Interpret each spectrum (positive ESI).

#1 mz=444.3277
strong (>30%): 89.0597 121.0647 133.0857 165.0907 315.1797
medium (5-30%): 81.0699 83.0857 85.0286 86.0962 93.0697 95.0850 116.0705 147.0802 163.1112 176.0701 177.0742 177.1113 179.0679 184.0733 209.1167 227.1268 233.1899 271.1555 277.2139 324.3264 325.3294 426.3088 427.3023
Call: Losses from the precursor: NH3 to 427.3023. Fragments with one fitting formula: 133.0857 C6H13O3+, 121.0647 C8H9O+, 116.0705 C5H10NO2+, 95.0850 C7H11+, 93.0697 C7H9+, 89.0597 C4H9O2+, 86.0962 C5H12N+, 85.0286 C4H5O2+, 83.0857 C6H11+, 81.0699 C6H9+. Possible markers: 133.0857 (polyethylene glycol unit), 89.0597 (polyethylene glycol unit). Elutes at 314 s.

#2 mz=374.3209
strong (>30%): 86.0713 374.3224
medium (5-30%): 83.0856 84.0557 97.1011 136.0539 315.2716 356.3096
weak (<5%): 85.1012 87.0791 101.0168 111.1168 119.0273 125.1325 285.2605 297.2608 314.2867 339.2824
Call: Losses from the precursor: H2O to 356.3096. Fragments with one fitting formula: 111.1168 C8H15+, 97.1011 C7H13+, 86.0713 C3H8N3+, 83.0856 C6H11+. Candidate ion formulas, none certain: C20H44N3OS+, score 0.30. Elutes at 321 s.

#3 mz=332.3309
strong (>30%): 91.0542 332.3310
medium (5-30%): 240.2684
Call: Tentatively Benzyl-dimethyl-tetradecylammonium, CCCCCCCCCCCCCC[N+](C)(C)Cc1ccccc1 or a related isomer (C23H42N, [M]+). Class: Benzene and substituted derivatives. Elutes at 327 s.
Fragment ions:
m/z 332.3310 C23H42N+ precursor
m/z 240.2684 C16H34N+ (loss of C7H8)
m/z 91.0542 C7H7+
Chance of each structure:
Benzyl-dimethyl-tetradecylammonium, CCCCCCCCCCCCCC[N+](C)(C)Cc1ccccc1 as [M]+ (0.60)
Piptamine(antibiotic), CCCCCCCCCCCCCCCN(C)Cc1ccccc1 as [M+H]+ (0.03)
N-benzyl-14-methylpentadecan-1-amine, CC(C)CCCCCCCCCCCCCNCc1ccccc1 as [M+H]+ (0.03)
something else (0.34)

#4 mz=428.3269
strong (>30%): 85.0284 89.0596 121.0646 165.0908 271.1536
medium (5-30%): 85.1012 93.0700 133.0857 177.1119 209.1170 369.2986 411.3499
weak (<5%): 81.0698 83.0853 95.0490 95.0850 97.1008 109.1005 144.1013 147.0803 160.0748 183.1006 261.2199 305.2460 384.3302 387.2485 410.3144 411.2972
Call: Fragments with one fitting formula: 133.0857 C6H13O3+, 121.0646 C8H9O+, 93.0700 C7H9+, 89.0596 C4H9O2+, 85.1012 C6H13+, 85.0284 C4H5O2+. Possible markers: 133.0857 (polyethylene glycol unit), 89.0596 (polyethylene glycol unit). Elutes at 354 s.

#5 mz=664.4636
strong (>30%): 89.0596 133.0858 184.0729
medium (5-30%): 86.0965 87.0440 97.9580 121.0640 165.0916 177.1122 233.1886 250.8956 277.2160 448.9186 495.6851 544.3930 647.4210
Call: Fragments with one fitting formula: 165.0916 C10H13O2+, 133.0858 C6H13O3+, 89.0596 C4H9O2+, 87.0440 C4H7O2+, 86.0965 C5H12N+. Possible markers: 133.0858 (polyethylene glycol unit), 89.0596 (polyethylene glycol unit). Elutes at 308 s.

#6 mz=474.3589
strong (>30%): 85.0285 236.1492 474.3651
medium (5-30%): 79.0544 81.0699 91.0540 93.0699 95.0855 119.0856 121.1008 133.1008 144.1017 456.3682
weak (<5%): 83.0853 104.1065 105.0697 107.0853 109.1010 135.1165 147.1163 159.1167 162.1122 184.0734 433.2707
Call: Fragments with one fitting formula: 144.1017 C7H14NO2+, 133.1008 C10H13+, 121.1008 C9H13+, 119.0856 C9H11+, 95.0855 C7H11+, 93.0699 C7H9+, 91.0540 C7H7+, 85.0285 C4H5O2+, 81.0699 C6H9+, 79.0544 C6H7+. Elutes at 309 s.

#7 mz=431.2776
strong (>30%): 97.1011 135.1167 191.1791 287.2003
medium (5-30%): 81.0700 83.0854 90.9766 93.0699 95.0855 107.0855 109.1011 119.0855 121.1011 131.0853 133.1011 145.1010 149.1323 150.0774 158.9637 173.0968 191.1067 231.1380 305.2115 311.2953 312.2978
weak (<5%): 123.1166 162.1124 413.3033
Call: Ion formula probably C26H39O5+. Elutes at 355 s.
Fragment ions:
m/z 305.2115 C19H29O3+ (loss of C7H10O2)
m/z 287.2003 C19H27O2+ (loss of C7H12O3)
m/z 231.1380 C15H19O2+
m/z 191.1791 C14H23+
m/z 191.1067 C12H15O2+
m/z 173.0968 C12H13O+
m/z 149.1323 C11H17+
m/z 145.1010 C11H13+
m/z 135.1167 C10H15+
m/z 133.1011 C10H13+
m/z 131.0853 C10H11+
m/z 123.1166 C9H15+
m/z 121.1011 C9H13+
m/z 119.0855 C9H11+
m/z 109.1011 C8H13+
m/z 107.0855 C8H11+
m/z 97.1011 C7H13+
m/z 95.0855 C7H11+
m/z 93.0699 C7H9+
m/z 83.0854 C6H11+
m/z 81.0700 C6H9+

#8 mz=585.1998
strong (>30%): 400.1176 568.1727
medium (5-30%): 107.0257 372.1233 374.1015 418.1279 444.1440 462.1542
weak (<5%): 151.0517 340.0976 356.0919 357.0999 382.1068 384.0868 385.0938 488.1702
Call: Losses from the precursor: NH3 to 568.1727. Candidate ion formulas, none certain: C30H34ClN2O8+, score 0.11. Elutes at 312 s.

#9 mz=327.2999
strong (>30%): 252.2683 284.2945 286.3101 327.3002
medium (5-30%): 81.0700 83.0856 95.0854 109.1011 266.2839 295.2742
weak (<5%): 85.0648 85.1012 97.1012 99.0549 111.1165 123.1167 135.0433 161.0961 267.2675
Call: Ion formula probably C19H39N2O2+. Elutes at 328 s.
Fragment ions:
m/z 327.3002 C19H39N2O2+ precursor
m/z 295.2742 C18H35N2O+ (loss of CH4O)
m/z 284.2945 C18H38NO+ (loss of HNCO)
m/z 266.2839 C18H36N+ (loss of CH3NO2)
m/z 252.2683 C17H34N+ (loss of C2H5NO2)
m/z 161.0961 C11H13O+ (loss of C8H26N2O)
m/z 109.1011 C8H13+
m/z 97.1012 C7H13+
m/z 95.0854 C7H11+
m/z 85.1012 C6H13+
m/z 83.0856 C6H11+
m/z 81.0700 C6H9+
Chance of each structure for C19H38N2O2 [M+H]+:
N-carbamoyloctadecanamide, CCCCCCCCCCCCCCCCCC(=O)NC(N)=O (0.10)
something else (0.90)

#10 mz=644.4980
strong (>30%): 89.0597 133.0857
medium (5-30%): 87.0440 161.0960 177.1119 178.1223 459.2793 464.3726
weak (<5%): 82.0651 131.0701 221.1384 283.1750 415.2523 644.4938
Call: Likely formula C32H66O11 ([M+NH4]+, ion C32H70NO11+). Class: Organooxygen compounds. Elutes at 314 s.
Fragment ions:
m/z 644.4938 C32H70NO11+ precursor
m/z 459.2793 C20H43O11+ (loss of C12H27N)
m/z 178.1223 C11H16NO+
m/z 177.1119 C8H17O4+
m/z 161.0960 C11H13O+
m/z 133.0857 C6H13O3+
m/z 89.0597 C4H9O2+
m/z 87.0440 C4H7O2+
Chance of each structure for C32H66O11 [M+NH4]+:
CCCCCCCCCCCCOCCOCCOCCOCCOCCOCCOCCOCCOCCOCCO (0.37)
CC(C)CC(C)CC(CC(C)C)OCCOCCOCCOCCOCCOCCOCCOCCOCCOCCO (0.06)
CCCCCCCCCCC(C)OCCOCCOCCOCCOCCOCCOCCOCCOCCOCCO (in silico) (0.04)
something else (0.53)

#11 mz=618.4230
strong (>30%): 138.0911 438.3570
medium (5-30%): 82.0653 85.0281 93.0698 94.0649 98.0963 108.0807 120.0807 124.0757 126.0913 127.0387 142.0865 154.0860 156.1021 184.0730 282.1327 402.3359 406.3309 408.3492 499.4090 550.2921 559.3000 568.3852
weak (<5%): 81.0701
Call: Likely the lipid HexCer 26:2;O4 (C32H59NO10, [M+H]+). Elutes at 311 s.
Fragment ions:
m/z 568.3852 C31H54NO8+ (loss of CH6O2)
m/z 438.3570 C26H48NO4+ (loss of C6H12O6)
m/z 406.3309 C25H44NO3+
m/z 282.1327 C14H20NO5+
m/z 184.0730 C9H12O4+•
m/z 156.1021 C8H14NO2+
m/z 154.0860 C8H12NO2+
m/z 142.0865 C7H12NO2+
m/z 138.0911 C8H12NO+
m/z 127.0387 C6H7O3+
m/z 126.0913 C7H12NO+
m/z 124.0757 C7H10NO+
m/z 120.0807 C8H10N+
m/z 108.0807 C7H10N+
m/z 98.0963 C6H12N+
m/z 94.0649 C6H8N+
m/z 93.0698 C7H9+
m/z 85.0281 C4H5O2+
m/z 82.0653 C5H8N+
m/z 81.0701 C6H9+

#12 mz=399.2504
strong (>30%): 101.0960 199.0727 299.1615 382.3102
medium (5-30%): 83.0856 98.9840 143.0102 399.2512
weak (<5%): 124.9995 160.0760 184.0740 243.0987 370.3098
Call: [M+H]+ of C18H39O7P, probably Tri(butoxyethyl)phosphate, CCCCOCCOP(=O)(OCCOCCCC)OCCOCCCC. Class: Organic phosphoric acids and derivatives. Elutes at 313 s.
Fragment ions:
m/z 399.2512 C18H40O7P+ precursor
m/z 299.1615 C12H28O6P+ (loss of C6H12O)
m/z 199.0727 C6H16O5P+
m/z 143.0102 C2H8O5P+
m/z 124.9995 C2H6O4P+
m/z 101.0960 C6H13O+
m/z 98.9840 H4O4P+
m/z 83.0856 C6H11+
Chance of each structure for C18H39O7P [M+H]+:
Tri(butoxyethyl)phosphate, CCCCOCCOP(=O)(OCCOCCCC)OCCOCCCC (0.88)
something else (0.12)

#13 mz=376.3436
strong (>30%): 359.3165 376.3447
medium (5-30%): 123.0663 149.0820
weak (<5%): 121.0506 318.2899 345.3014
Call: Ion formula probably C22H42N5+. Elutes at 327 s.
Fragment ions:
m/z 376.3447 C22H42N5+ precursor
m/z 359.3165 C22H39N4+ (loss of NH3)
m/z 318.2899 C20H36N3+ (loss of C2H6N2)
m/z 149.0820 C7H9N4+
m/z 123.0663 C5H7N4+
Chance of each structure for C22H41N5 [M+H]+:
CN=CCC1(C)CN(C)C(=NCCCC2NCC(C)CC=CC2C)NC1C (0.18)
something else (0.82)

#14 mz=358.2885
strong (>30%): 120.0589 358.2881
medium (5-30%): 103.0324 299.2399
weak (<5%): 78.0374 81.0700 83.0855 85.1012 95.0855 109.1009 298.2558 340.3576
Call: Fragments with one fitting formula: 95.0855 C7H11+. Candidate ion formulas, none certain: C19H40N3OS+, score 0.24. Elutes at 352 s.

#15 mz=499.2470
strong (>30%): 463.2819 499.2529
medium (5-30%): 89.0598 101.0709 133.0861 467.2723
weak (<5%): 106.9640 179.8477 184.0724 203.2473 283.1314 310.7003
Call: Fragments with one fitting formula: 133.0861 C6H13O3+, 101.0709 C4H9N2O+, 89.0598 C4H9O2+. Elutes at 312 s.

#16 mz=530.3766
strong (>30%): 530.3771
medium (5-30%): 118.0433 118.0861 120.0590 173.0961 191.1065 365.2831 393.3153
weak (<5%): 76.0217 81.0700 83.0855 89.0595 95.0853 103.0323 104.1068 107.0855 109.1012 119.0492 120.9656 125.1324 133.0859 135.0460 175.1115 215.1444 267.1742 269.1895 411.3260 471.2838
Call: Fragments with one fitting formula: 118.0861 C5H12NO2+, 83.0855 C6H11+. Elutes at 317 s.

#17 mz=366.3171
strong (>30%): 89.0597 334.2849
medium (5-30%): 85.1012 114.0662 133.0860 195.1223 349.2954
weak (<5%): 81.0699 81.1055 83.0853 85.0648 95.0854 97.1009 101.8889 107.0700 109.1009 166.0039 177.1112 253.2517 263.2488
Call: Fragments with one fitting formula: 133.0860 C6H13O3+, 114.0662 C4H8N3O+, 89.0597 C4H9O2+, 85.1012 C6H13+. Possible markers: 133.0860 (polyethylene glycol unit), 89.0597 (polyethylene glycol unit). Elutes at 325 s.

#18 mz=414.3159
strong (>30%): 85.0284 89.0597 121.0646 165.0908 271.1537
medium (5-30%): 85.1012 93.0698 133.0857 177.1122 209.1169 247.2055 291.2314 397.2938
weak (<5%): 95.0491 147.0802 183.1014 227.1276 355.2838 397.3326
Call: Fragments with one fitting formula: 133.0857 C6H13O3+, 121.0646 C8H9O+, 93.0698 C7H9+, 89.0597 C4H9O2+, 85.1012 C6H13+, 85.0284 C4H5O2+. Possible markers: 133.0857 (polyethylene glycol unit), 89.0597 (polyethylene glycol unit). Elutes at 333 s.

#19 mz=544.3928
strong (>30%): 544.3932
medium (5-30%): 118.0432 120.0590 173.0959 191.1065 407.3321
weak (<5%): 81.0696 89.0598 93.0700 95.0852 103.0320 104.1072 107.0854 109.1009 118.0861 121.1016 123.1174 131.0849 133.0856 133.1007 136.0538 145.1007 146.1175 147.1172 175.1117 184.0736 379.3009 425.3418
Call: Fragments with one fitting formula: 147.1172 C11H15+, 146.1175 C7H16NO2+, 145.1007 C11H13+, 133.1007 C10H13+, 131.0849 C10H11+, 123.1174 C9H15+, 121.1016 C9H13+, 118.0861 C5H12NO2+, 109.1009 C8H13+, 107.0854 C8H11+, 104.1072 C5H14NO+, 95.0852 C7H11+, 93.0700 C7H9+, 89.0598 C4H9O2+, 81.0696 C6H9+. Elutes at 322 s.

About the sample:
Source: Tunicata
Mass spectrometer: 6545 Q-TOF LC/MS
Preparation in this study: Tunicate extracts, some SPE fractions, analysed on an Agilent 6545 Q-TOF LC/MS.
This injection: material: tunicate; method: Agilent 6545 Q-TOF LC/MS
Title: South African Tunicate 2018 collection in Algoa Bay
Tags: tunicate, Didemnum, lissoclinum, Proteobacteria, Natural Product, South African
